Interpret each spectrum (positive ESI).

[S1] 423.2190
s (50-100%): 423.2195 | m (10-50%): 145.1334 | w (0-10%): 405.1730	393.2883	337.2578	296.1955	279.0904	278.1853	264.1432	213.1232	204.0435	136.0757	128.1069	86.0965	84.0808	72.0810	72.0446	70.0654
Fragments with one fitting formula: 145.1334 C7H17N2O+, 136.0757 C8H10NO+, 128.1069 C7H14NO+, 86.0965 C5H12N+, 84.0808 C5H10N+, 72.0810 C4H10N+, 72.0446 C3H6NO+, 70.0654 C4H8N+. Formula: undetermined. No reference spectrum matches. Eluted at 2.2 min.

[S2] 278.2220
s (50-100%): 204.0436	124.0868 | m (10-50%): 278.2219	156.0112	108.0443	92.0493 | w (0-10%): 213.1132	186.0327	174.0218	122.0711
Fragments with one fitting formula: 124.0868 C6H10N3+, 92.0493 C6H6N+. Formula: undetermined. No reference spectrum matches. Eluted at 2.2 min.

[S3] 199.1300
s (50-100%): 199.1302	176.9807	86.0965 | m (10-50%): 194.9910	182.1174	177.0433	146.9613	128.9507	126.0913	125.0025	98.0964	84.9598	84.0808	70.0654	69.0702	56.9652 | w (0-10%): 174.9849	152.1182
Fragments with one fitting formula: 152.1182 C8H14N3+, 126.0913 C7H12NO+. Formula: undetermined. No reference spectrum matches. Eluted at 2.3 min.

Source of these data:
Organism or sample type: Homo sapiens
Instrument: Q Exactive
Study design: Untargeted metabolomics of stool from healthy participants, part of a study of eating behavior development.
Method: C18 RP-UHPLC, Q Exactive, positive mode
Clinical group: healthy
Material: stool
Extract: ethanol-water (9:1)
Title: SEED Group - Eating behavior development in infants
Keywords: Metabolomics
Repository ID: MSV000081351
